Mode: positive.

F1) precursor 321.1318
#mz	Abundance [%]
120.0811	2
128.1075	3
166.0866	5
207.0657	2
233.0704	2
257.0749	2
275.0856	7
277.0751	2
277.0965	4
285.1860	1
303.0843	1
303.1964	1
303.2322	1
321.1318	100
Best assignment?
By mass alone: 166.0866 C9H12NO2+, 128.1075 C7H14NO+, 120.0811 C8H10N+. Possible markers: 120.0811 (phenylalanine immonium). Energy setting: 20.

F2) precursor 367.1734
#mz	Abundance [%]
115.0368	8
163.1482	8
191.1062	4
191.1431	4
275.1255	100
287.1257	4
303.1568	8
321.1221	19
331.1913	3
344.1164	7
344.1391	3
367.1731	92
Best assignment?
Ion formula probably C17H28NaO7+. Energy setting: 20.
Fragment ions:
- 367.1731 C17H28NaO7+ precursor
- 303.1568 C16H24NaO4+
- 275.1255 C14H20NaO4+
- 163.1482 C12H19+
- 115.0368 C3H8NaO3+

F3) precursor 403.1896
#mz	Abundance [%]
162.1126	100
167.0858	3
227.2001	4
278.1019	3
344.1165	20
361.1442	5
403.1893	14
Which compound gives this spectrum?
Ranked ion formulas (unconfirmed): C20H28N4O3P+, score 0.12. Losses from the precursor: C3H9N to 344.1165. By mass alone: 162.1126 C7H16NO3+. Energy setting: 20.

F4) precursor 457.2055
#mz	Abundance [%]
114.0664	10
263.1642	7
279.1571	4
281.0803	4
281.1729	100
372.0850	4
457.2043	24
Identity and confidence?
Losses from the precursor: C6H8O6 to 281.1729. By mass alone: 114.0664 C4H8N3O+. Energy setting: 20.

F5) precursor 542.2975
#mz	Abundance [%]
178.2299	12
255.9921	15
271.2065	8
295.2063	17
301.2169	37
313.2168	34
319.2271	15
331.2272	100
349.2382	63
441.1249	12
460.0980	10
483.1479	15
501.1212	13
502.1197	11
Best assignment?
Ranked ion formulas (unconfirmed): C27H44NO10+, score 0.19. Energy setting: 20.

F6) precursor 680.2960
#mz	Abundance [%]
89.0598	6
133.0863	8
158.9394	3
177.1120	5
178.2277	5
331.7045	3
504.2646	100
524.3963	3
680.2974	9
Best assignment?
Losses from the precursor: C6H8O6 to 504.2646. By mass alone: 133.0863 C6H13O3+, 89.0598 C4H9O2+. Energy setting: 20.

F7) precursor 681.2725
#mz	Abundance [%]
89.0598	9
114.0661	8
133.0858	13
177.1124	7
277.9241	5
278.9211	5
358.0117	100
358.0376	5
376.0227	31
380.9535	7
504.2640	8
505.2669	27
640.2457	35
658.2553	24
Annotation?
By mass alone: 133.0858 C6H13O3+, 114.0661 C4H8N3O+, 89.0598 C4H9O2+. Energy setting: 20.

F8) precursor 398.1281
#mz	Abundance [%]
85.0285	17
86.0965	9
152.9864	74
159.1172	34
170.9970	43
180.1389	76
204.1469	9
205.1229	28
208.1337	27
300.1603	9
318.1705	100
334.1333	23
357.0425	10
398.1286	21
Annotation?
Losses from the precursor: SO3 to 318.1705. By mass alone: 159.1172 C12H15+, 86.0965 C5H12N+, 85.0285 C4H5O2+. Energy setting: 25.

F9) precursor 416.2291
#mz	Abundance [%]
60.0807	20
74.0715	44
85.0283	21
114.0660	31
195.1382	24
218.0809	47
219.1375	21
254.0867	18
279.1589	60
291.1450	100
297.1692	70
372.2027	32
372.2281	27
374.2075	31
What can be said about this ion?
By mass alone: 114.0660 C4H8N3O+, 85.0283 C4H5O2+, 74.0715 C2H8N3+, 60.0807 C3H10N+. Possible markers: 85.0283 (the acylcarnitine marker). Energy setting: 25.

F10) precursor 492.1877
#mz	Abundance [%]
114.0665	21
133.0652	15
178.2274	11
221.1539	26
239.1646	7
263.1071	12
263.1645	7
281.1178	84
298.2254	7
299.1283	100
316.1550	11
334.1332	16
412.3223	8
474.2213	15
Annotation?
C24H30NO10+; most likely C24H26O10 as [M+NH4]+. No structure assigned. A better scan would help confirm this. Energy setting: 25.
Fragment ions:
- 316.1550 C18H22NO4+
- 299.1283 C18H19O4+
- 281.1178 C18H17O3+
- 263.1645 C16H23O3+
- 263.1071 C18H15O2+
- 239.1646 C14H23O3+
- 221.1539 C14H21O2+
- 133.0652 C9H9O+

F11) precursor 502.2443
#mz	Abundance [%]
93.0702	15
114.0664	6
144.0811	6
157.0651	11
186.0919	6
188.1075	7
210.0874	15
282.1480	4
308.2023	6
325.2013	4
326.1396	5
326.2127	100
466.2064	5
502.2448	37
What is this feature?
Ion formula probably C27H36NO8+. Energy setting: 25.
Fragment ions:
- 502.2448 C27H36NO8+ precursor
- 326.2127 C21H28NO2+
- 326.1396 C19H20NO4+
- 308.2023 C21H26NO+
- 188.1075 C12H14NO+
- 186.0919 C12H12NO+
- 157.0651 C11H9O+
- 144.0811 C10H10N+
- 93.0702 C7H9+

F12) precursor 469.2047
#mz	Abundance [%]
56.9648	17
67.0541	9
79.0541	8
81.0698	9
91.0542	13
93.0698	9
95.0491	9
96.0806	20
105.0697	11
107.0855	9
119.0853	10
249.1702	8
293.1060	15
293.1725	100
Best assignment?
Ion formula probably C21H34NaO10+. Energy setting: 60.
Fragment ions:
- 293.1725 C15H26NaO4+
- 249.1702 C12H25O5+
- 119.0853 C9H11+
- 107.0855 C8H11+
- 105.0697 C8H9+
- 95.0491 C6H7O+
- 93.0698 C7H9+
- 91.0542 C7H7+
- 81.0698 C6H9+
- 79.0541 C6H7+
- 67.0541 C5H7+

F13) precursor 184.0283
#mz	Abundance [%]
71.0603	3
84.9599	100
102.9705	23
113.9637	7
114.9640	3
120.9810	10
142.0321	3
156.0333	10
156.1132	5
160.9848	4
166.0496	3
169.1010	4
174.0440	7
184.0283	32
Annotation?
Reads as inorganic or metal-containing ion. Energy setting: 20.

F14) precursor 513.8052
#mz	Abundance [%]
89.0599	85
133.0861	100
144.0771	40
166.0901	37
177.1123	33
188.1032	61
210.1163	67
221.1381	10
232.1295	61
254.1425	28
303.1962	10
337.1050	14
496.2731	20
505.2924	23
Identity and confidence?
By mass alone: 144.0771 C5H10N3O2+, 133.0861 C6H13O3+, 89.0599 C4H9O2+. Possible markers: 133.0861 (polyethylene glycol unit), 89.0599 (polyethylene glycol unit). Energy setting: 20.

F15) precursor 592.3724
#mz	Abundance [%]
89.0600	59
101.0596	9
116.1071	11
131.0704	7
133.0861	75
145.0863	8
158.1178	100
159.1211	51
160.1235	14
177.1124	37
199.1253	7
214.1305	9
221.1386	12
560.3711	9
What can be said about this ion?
By mass alone: 158.1178 C8H16NO2+, 145.0863 C7H13O3+, 133.0861 C6H13O3+, 131.0704 C6H11O3+, 116.1071 C6H14NO+, 101.0596 C5H9O2+, 89.0600 C4H9O2+. Possible markers: 133.0861 (polyethylene glycol unit), 89.0600 (polyethylene glycol unit). Energy setting: 20.

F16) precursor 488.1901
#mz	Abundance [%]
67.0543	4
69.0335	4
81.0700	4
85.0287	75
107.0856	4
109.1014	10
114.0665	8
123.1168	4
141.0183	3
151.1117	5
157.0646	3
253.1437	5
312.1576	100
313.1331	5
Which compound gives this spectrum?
Losses from the precursor: C6H8O6 to 312.1576. By mass alone: 151.1117 C10H15O+, 114.0665 C4H8N3O+, 109.1014 C8H13+, 85.0287 C4H5O2+. Energy setting: 40.

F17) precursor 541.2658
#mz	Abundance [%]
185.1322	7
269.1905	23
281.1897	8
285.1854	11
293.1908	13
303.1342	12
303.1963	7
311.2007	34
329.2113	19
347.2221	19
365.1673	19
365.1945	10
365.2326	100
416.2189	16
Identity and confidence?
Ion formula probably C27H41O11+. Energy setting: 30.
Ranked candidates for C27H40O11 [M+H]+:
- CC12CCC(OC3OC(C(=O)O)C(O)C(O)C3O)CC1CCC1C2C(=O)CC2(C)C1CCC2(O)C(=O)CO, p=0.13
- not listed, p=0.87
Fragment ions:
- 416.2189 C24H32O6+•
- 365.2326 C21H33O5+
- 347.2221 C21H31O4+
- 329.2113 C21H29O3+
- 311.2007 C21H27O2+
- 303.1963 C19H27O3+
- 293.1908 C21H25O+
- 285.1854 C19H25O2+
- 281.1897 C20H25O+
- 269.1905 C19H25O+
- 185.1322 C14H17+

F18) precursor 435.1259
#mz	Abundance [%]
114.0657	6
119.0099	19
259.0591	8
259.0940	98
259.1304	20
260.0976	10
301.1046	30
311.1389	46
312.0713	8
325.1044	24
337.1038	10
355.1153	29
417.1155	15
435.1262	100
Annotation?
Losses from the precursor: H2O to 417.1155, C6H8O6 to 259.0940. Energy setting: 30.

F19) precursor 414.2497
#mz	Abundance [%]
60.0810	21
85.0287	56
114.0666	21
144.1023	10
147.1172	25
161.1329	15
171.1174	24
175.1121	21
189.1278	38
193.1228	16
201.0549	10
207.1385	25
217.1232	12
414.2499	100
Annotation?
Ranked ion formulas (unconfirmed): C21H36NO7+, score 0.67. Assuming C21H36NO7+: fragments: 217.1232 C14H17O2+, 207.1385 C13H19O2+, 201.0549 C12H9O3+, 193.1228 C12H17O2+, 189.1278 C13H17O+, 175.1121 C12H15O+, 171.1174 C13H15+, 161.1329 C12H17+, 147.1172 C11H15+, 144.1023 C7H14NO2+, 85.0287 C4H5O2+, 60.0810 C3H10N+. Energy setting: 30.

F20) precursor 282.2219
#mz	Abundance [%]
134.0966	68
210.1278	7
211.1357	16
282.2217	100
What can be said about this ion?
[M+H]+ of C20H27N; best candidate, uncertain: N-phenyl-4-(2,4,4-trimethylpentan-2-yl)aniline, CC(C)(C)CC(C)(C)c1ccc(Nc2ccccc2)cc1. Likely class: Benzene and substituted derivatives. Energy setting: 40.
Ranked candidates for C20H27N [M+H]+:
- N-phenyl-4-(2,4,4-trimethylpentan-2-yl)aniline, CC(C)(C)CC(C)(C)c1ccc(Nc2ccccc2)cc1, p=0.57
- DBDPA, CC(C)(C)c1ccc(Nc2ccc(C(C)(C)C)cc2)cc1, p=0.10
- 4-(2-methylheptan-2-yl)-N-phenylaniline, CCCCCC(C)(C)c1ccc(Nc2ccccc2)cc1, p=0.06
- not listed, p=0.27
Fragment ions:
- 282.2217 C20H28N+ precursor
- 211.1357 C15H17N+•
- 210.1278 C15H16N+
- 134.0966 C9H12N+

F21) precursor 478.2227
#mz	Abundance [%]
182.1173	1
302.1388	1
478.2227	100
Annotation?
Ion formula probably C28H32NO6+. A better scan would help confirm this. Energy setting: 10.
Fragment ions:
- 478.2227 C28H32NO6+ precursor
- 302.1388 C17H20NO4+
- 182.1173 C10H16NO2+

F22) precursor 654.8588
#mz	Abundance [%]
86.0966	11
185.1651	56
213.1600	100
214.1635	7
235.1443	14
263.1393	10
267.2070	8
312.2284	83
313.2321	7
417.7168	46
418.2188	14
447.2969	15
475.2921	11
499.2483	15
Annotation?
By mass alone: 86.0966 C5H12N+. Energy setting: 20.

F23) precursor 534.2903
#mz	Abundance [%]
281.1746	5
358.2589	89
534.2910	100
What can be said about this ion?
Ranked ion formulas (unconfirmed): C25H44NO11+, score 0.27. Losses from the precursor: C6H8O6 to 358.2589. Energy setting: 20.

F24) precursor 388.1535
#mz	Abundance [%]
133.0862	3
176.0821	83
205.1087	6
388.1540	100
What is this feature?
Tentatively O=c1n(CCCN2CC[N+]([O-])(c3cccc(Cl)c3)CC2)nc2ccccn12 or a related isomer (C19H22ClN5O2, [M+H]+). Energy setting: 20.
Ranked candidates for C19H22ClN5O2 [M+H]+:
- O=c1n(CCCN2CC[N+]([O-])(c3cccc(Cl)c3)CC2)nc2ccccn12, p=0.12
- O=c1n(CCC[N+]2([O-])CCN(c3cccc(Cl)c3)CC2)nc2ccccn12, p=0.10
- not listed, p=0.78
Fragment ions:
- 388.1540 C19H23ClN5O2+ precursor
- 205.1087 C10H13N4O+
- 176.0821 C9H10N3O+

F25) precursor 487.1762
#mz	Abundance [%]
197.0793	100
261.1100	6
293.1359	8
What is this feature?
No annotation. Energy setting: 30.

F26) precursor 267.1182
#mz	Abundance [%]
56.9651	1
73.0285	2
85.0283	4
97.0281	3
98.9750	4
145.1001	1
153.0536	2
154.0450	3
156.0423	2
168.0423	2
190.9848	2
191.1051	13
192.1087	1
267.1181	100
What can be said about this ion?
By mass alone: 97.0281 C5H5O2+, 85.0283 C4H5O2+, 73.0285 C3H5O2+. Energy setting: 30.

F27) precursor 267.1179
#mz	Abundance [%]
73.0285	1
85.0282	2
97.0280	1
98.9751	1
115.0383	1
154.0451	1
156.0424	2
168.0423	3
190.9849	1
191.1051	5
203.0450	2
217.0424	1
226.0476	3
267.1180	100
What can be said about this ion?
By mass alone: 85.0282 C4H5O2+, 73.0285 C3H5O2+. Energy setting: 25.

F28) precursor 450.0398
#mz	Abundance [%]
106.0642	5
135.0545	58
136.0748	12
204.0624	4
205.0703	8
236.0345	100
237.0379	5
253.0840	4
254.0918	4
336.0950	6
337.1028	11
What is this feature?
Tentatively Cc1c(OCC(F)(F)F)ccnc1CSc1nc2ccc(OS(=O)(=O)O)cc2[nH]1 or a related isomer (C16H14F3N3O5S2, [M+H]+). Energy setting: 50.
Ranked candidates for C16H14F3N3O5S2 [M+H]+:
- Cc1c(OCC(F)(F)F)ccnc1CSc1nc2ccc(OS(=O)(=O)O)cc2[nH]1, p=0.39
- Cc1c(OCC(F)(F)F)ccnc1CSc1nc2c(OS(=O)(=O)O)cccc2[nH]1, p=0.29
- not listed, p=0.32
Fragment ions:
- 337.1028 C16H14F3N3O2+•
- 336.0950 C16H13F3N3O2+
- 253.0840 C14H12F3O+

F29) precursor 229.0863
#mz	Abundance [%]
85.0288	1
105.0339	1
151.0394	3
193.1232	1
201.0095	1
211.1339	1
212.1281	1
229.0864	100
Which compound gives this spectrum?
[M+H]+ of C14H12O3; best candidate, uncertain: oxybenzone, COc1ccc(C(=O)c2ccccc2)c(O)c1. Energy setting: 10.
Ranked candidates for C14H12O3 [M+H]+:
- oxybenzone, COc1ccc(C(=O)c2ccccc2)c(O)c1, p=0.56
- (2-hydroxy-5-methoxyphenyl)-phenylmethanone, COc1ccc(O)c(C(=O)c2ccccc2)c1, p=0.05
- (4-hydroxy-3-methoxyphenyl)-phenylmethanone, COc1cc(C(=O)c2ccccc2)ccc1O, p=0.04
- not listed, p=0.35
Fragment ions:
- 229.0864 C14H13O3+ precursor
- 151.0394 C8H7O3+
- 105.0339 C7H5O+
- 85.0288 C4H5O2+

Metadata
Source given for the study: Homo sapiens
Dataset: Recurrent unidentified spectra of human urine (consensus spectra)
